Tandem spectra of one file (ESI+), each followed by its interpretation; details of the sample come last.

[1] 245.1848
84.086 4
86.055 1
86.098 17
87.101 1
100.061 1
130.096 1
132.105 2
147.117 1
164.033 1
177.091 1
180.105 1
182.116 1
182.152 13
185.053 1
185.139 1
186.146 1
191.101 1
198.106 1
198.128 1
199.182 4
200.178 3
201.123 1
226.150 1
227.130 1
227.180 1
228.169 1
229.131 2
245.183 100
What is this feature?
By mass alone: 86.098 C5H12N+. Eluted at 134 s.

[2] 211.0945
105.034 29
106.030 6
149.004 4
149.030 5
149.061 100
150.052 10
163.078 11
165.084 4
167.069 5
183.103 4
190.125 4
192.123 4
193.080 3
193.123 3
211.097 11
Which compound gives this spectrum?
Likely 2-(2-Hydroxyethoxy)ethyl benzoate, O=C(OCCOCCO)c1ccccc1 (C11H14O4, [M+H]+). Likely class: Benzene and substituted derivatives. A better scan would help confirm this. (p = 0.76). Eluted at 135 s.
Annotated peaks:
  105.034: C7H5O+ benzoyl
  149.061: C9H9O2+ (*CCOC(=O)c1ccccc1)
  167.069: C9H11O3+
  211.097: C11H15O4+ precursor
Ranked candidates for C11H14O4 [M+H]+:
  2-(2-Hydroxyethoxy)ethyl benzoate, O=C(OCCOCCO)c1ccccc1: 0.76
  other: 0.24

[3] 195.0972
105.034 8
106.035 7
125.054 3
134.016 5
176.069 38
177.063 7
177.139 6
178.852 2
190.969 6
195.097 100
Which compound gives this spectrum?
Ion formula probably C9H16NaO3+. A better scan would help confirm this. Eluted at 136 s.

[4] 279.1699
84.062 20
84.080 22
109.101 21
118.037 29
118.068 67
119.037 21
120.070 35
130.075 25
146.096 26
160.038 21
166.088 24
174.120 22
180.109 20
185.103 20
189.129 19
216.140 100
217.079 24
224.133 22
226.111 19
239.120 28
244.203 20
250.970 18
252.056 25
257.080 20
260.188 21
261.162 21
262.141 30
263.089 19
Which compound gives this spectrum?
Losses from the precursor: H2O to 261.162. By mass alone: 84.080 C5H10N+. Eluted at 141 s.

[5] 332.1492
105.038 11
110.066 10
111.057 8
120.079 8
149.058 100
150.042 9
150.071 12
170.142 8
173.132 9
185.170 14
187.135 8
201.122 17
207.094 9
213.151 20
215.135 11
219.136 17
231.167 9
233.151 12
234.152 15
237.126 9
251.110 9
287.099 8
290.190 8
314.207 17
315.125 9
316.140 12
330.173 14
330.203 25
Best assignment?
Ion formula probably C18H22NO5+. Eluted at 141 s.

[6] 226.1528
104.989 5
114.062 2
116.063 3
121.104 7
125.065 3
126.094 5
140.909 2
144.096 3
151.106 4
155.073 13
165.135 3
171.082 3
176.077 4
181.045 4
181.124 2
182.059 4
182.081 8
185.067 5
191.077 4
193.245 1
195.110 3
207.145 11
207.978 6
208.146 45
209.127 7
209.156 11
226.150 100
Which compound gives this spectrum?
Losses from the precursor: NH3 to 209.127. Candidate ion formulas, none certain: C11H20N3O2+ 0.52. If right, neutral C11H19N3O2, [M+H]+. If C11H20N3O2+: peaks explained: 209.127 C11H17N2O2+, 208.146 C11H18N3O+. Eluted at 142 s.

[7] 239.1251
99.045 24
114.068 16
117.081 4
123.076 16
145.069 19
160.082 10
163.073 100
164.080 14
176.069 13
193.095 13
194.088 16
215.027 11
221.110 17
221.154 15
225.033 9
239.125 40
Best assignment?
Composition C13H19O4+; not identified further. A better scan would help confirm this. Much of the strong signal is not assigned to this ion. Eluted at 142 s.

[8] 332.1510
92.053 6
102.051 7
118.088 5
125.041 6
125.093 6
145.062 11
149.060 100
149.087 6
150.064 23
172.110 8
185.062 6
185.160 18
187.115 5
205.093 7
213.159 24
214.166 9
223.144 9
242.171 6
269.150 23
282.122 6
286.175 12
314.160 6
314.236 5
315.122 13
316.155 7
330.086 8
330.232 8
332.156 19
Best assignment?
Composition C18H22NO5+; not identified further. A better scan would help confirm this. (p = 0.93). Eluted at 146 s.
Annotated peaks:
  118.088: C5H12NO2+
  149.060: C9H9O2+
  315.122: C18H19O5+

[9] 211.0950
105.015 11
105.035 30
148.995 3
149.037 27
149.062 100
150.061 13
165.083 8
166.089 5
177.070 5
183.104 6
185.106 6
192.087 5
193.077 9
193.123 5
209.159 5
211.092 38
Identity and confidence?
Composition C11H15O4+; not identified further. A better scan would help confirm this. Much of the strong signal is not assigned to this ion. Eluted at 147 s.

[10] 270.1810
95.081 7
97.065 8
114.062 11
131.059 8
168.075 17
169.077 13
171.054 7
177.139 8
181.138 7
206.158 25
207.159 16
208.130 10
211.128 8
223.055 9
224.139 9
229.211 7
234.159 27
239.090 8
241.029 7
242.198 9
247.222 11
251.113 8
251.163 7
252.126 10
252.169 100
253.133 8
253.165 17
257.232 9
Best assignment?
Losses from the precursor: 2 H2O to 234.159. Candidate ion formulas, none certain: C13H24N3O3+ 0.43. Eluted at 149 s.

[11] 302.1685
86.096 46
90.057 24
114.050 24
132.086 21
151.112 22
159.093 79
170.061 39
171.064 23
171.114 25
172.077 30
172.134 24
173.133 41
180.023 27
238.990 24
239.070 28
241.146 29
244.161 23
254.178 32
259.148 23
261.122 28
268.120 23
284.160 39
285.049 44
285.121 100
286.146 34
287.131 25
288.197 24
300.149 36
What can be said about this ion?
Losses from the precursor: H2O to 284.160. By mass alone: 86.096 C5H12N+. Eluted at 149 s.

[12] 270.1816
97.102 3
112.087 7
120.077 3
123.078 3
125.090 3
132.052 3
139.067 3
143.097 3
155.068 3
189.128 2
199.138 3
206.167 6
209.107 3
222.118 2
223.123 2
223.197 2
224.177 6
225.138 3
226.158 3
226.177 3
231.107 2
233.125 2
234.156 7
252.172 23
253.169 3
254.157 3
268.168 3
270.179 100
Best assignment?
Losses from the precursor: H2O to 252.172, CH2O2 to 224.177, CH2O2 + H2O to 206.167. By mass alone: 97.102 C7H13+. Eluted at 150 s.

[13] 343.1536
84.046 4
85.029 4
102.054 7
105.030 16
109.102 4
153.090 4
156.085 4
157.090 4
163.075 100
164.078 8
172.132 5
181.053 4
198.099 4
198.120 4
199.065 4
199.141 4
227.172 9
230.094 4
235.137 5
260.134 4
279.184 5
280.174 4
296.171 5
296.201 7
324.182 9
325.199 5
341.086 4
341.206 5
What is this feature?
Tentatively Di(propylene glycol) dibenzoate, CC(COCC(C)OC(=O)c1ccccc1)OC(=O)c1ccccc1 (C20H22O5, [M+H]+). (p = 0.52). Eluted at 150 s.
Annotated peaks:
  109.102: C8H13+
  163.075: C10H11O2+
Ranked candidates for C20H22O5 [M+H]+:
  Di(propylene glycol) dibenzoate, CC(COCC(C)OC(=O)c1ccccc1)OC(=O)c1ccccc1: 0.52
  3-(3-benzoyloxypropoxy)propyl benzoate, O=C(OCCCOCCCOC(=O)c1ccccc1)c1ccccc1: 0.05
  2-(2-benzoyloxypropoxy)propyl benzoate, CC(COC(=O)c1ccccc1)OCC(C)OC(=O)c1ccccc1: 0.04
  3-(2-benzoyloxypropoxy)propyl benzoate, CC(COCCCOC(=O)c1ccccc1)OC(=O)c1ccccc1: 0.03
  other: 0.36

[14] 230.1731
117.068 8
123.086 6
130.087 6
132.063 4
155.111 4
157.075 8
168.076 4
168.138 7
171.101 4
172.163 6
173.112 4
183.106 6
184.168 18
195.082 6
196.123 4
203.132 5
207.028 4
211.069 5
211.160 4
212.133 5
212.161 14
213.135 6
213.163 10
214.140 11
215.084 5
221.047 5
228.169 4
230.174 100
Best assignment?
Ion formula probably C12H24NO3+. Eluted at 153 s.

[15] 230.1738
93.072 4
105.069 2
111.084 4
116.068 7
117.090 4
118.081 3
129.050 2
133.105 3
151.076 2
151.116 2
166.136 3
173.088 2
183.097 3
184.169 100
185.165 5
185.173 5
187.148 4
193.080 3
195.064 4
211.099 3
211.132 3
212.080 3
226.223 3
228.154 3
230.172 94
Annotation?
Losses from the precursor: CH2O2 to 184.169. Candidate ion formulas, none certain: C12H24NO3+ 0.43. Eluted at 162 s.

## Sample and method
Species: Homo sapiens
Acquired on: maXis
Material: skin swab
Method: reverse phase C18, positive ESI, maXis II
Extract: 80% methanol
Clinical group: deceased
Treatment: decomposition of donor body outdoors
Title: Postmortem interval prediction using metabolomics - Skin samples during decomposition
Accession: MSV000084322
